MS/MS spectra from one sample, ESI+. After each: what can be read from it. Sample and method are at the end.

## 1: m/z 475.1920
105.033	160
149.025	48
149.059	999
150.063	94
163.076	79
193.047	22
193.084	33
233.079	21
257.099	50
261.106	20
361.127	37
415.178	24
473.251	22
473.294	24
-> Ion C25H31O9+, likely [M+H]+ of C25H30O9; structure open. Likely class: Benzene and substituted derivatives. Another ion of the same compound would help confirm this. Retention time: 340 s.
Peak assignments: 163.076: C10H11O2+; 149.059: C9H9O2+; 149.025: C8H5O3+; 105.033: C7H5O+

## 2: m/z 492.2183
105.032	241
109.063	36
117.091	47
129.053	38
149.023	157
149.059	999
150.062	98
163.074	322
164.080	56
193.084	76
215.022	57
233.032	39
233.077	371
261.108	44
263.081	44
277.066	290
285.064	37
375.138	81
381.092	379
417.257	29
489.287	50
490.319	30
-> Ion C25H34NO9+, likely [M+NH4]+ of C25H30O9; structure open. Another ion of the same compound would help confirm this. Retention time: 342 s.
Peak assignments: 163.074: C10H11O2+; 149.059: C9H9O2+; 149.023: C8H5O3+; 117.091: C6H13O2+; 105.032: C7H5O+

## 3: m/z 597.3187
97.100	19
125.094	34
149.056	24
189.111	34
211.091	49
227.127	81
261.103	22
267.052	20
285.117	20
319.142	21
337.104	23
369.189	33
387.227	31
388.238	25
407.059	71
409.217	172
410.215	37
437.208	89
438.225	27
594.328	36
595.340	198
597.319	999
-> Best ion formula, uncertain: C29H50NaO11+. Another ion of the same compound would help confirm this. Retention time: 343 s.
Peak assignments: 597.319: precursor; 437.208: C19H33O11+; 409.217: C20H34NaO7+; 387.227: C16H35O10+; 319.142: C14H23O8+; 285.117: C10H21O9+; 267.052: C12H11O7+; 189.111: C9H17O4+; 149.056: C7H10NaO2+; 125.094: C6H14NaO+; 97.100: C7H13+

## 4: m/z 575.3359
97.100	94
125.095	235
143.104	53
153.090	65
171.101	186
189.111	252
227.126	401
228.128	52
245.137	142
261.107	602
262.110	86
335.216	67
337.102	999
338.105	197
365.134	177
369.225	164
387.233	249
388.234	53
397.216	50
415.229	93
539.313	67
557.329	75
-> Best ion formula, uncertain: C29H51O11+. Some main peaks are unassigned, so the spectrum may be mixed. Retention time: 344 s.

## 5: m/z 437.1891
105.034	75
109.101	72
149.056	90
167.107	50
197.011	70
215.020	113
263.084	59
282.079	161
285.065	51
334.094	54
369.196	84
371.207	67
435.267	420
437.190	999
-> Best ion formula, uncertain: C24H30NaO6+. A better scan would help confirm this. Retention time: 348 s.

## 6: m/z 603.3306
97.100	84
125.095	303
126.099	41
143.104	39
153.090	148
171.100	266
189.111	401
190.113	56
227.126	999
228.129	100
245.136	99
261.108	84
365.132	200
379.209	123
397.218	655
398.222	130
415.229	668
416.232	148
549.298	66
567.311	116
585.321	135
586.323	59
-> Best ion formula, uncertain: C30H51O12+. Another ion of the same compound would help confirm this. Retention time: 349 s.
Peak assignments: 585.321: C30H49O11+; 567.311: C30H47O10+; 549.298: C26H45O12+; 415.229: C21H35O8+; 397.218: C21H33O7+; 379.209: C21H31O6+; 245.136: C19H17+; 227.126: C12H19O4+; 189.111: C9H17O4+; 171.100: C9H15O3+; 153.090: C9H13O2+; 125.095: C8H13O+; 97.100: C7H13+

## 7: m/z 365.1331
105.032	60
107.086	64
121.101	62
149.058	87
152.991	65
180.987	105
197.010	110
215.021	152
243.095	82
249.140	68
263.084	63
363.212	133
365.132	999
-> Best ion formula, uncertain: C20H22NaO5+. Another ion of the same compound would help confirm this. Retention time: 350 s.

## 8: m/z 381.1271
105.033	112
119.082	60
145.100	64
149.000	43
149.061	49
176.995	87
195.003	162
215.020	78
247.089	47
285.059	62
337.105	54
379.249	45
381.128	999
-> Ion C20H22NaO6+, likely [M+Na]+ of C20H22O6; structure open. Likely class: Benzene and substituted derivatives. Another ion of the same compound would help confirm this. Retention time: 350 s.
Peak assignments: 381.128: precursor; 149.061: C9H9O2+

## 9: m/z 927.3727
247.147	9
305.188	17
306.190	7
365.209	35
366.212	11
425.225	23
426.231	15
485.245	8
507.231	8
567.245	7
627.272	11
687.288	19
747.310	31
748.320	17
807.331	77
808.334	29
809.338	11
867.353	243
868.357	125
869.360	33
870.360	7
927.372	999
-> Precursor loses C2H4O2 to 867.353, C6H12O6 to 747.310. Retention time: 353 s.

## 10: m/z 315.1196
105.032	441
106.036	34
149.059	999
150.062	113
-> Likely Diethylene glycol dibenzoate, O=C(OCCOCCOC(=O)c1ccccc1)c1ccccc1 (C18H18O5, [M+H]+). A better scan would help confirm this. Retention time: 360 s.
Peak assignments: 149.059: C9H9O2+; 105.032: C7H5O+ benzoyl
Possible structures for C18H18O5 [M+H]+ (probability): 0.80 Diethylene glycol dibenzoate, O=C(OCCOCCOC(=O)c1ccccc1)c1ccccc1; 0.20 not listed

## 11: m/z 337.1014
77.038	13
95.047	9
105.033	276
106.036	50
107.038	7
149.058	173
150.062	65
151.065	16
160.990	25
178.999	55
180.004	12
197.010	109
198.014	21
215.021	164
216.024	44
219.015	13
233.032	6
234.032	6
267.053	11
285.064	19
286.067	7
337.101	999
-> Likely Diethylene glycol dibenzoate, O=C(OCCOCCOC(=O)c1ccccc1)c1ccccc1 (C18H18O5, [M+Na]+). A better scan would help confirm this. Retention time: 360 s.
Peak assignments: 77.038: C6H5+ phenyl
Possible structures for C18H18O5 [M+Na]+ (probability): 0.82 Diethylene glycol dibenzoate, O=C(OCCOCCOC(=O)c1ccccc1)c1ccccc1; 0.18 not listed

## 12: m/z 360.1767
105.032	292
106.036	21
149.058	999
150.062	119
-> Best ion formula, uncertain: C20H26NO5+. A better scan would help confirm this. Retention time: 362 s.
Peak assignments: 149.058: C9H9O2+; 105.032: C7H5O+

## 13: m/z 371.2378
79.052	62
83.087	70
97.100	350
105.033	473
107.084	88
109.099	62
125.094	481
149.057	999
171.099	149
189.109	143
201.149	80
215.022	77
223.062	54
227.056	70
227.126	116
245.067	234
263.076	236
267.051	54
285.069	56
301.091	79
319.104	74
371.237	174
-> Low-mass fragments fit 97.100 C7H13+, 83.087 C6H11+. Retention time: 369 s.

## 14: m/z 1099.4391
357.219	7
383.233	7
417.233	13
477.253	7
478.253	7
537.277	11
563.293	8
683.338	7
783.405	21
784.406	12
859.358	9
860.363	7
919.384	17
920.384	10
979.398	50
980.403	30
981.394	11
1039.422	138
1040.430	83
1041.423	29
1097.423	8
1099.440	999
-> Precursor loses C2H4O2 to 1039.422, C6H12O6 to 919.384. Retention time: 374 s.

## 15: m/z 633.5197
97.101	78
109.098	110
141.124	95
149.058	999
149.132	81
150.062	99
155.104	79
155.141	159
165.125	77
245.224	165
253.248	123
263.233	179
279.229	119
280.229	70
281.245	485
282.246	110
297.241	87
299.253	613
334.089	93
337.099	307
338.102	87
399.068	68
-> Low-mass fragments fit 97.101 C7H13+. Retention time: 374 s.

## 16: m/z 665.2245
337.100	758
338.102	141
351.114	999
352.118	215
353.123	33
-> Formula candidates: C35H37O13+ (100% of fragment height); C28H41O18+ (100% of fragment height). Retention time: 382 s.

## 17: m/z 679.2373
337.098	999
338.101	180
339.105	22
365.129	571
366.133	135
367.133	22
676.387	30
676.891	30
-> Formula candidates: C36H39O13+ (84% of fragment height). Retention time: 397 s.

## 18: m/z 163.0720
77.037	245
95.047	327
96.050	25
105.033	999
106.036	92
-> Unknown. Retention time: 405 s.

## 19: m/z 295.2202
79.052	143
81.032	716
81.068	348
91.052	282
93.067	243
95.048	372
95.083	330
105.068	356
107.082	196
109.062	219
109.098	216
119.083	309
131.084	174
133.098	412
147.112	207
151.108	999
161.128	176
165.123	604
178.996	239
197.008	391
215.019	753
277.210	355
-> Precursor loses H2O to 277.210. Retention time: 408 s.

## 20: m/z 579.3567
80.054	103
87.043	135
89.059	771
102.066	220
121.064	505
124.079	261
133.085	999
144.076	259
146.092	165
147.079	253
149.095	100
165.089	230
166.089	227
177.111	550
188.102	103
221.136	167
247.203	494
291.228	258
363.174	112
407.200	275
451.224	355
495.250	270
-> Low-mass fragments fit 89.059 C4H9O2+, 87.043 C4H7O2+. Commonly read as 89.059 (polyethylene glycol unit), though other structures fit. Retention time: 414 s.

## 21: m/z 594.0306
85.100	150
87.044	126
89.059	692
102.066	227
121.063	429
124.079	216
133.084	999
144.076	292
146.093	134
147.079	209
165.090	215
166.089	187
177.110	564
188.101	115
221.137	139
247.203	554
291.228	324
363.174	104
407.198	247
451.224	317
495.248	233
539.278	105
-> Low-mass fragments fit 89.059 C4H9O2+, 87.044 C4H7O2+, 85.100 C6H13+. Commonly read as 89.059 (polyethylene glycol unit), though other structures fit. Retention time: 414 s.

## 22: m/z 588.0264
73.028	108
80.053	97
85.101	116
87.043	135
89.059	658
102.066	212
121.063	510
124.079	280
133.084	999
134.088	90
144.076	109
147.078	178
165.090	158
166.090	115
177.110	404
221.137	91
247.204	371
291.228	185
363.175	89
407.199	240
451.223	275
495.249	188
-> Low-mass fragments fit 89.059 C4H9O2+, 87.043 C4H7O2+, 85.101 C6H13+, 73.028 C3H5O2+. Commonly read as 89.059 (polyethylene glycol unit), though other structures fit. Retention time: 414 s.

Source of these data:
Source: Homo sapiens
Acquired on: maXis
Preparation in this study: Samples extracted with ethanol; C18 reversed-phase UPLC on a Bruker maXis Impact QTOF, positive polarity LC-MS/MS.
Material: oral cavity swab
Clinical group: healthy late preterm infant
Method: C18 RP-UPLC maXis Impact positive mode
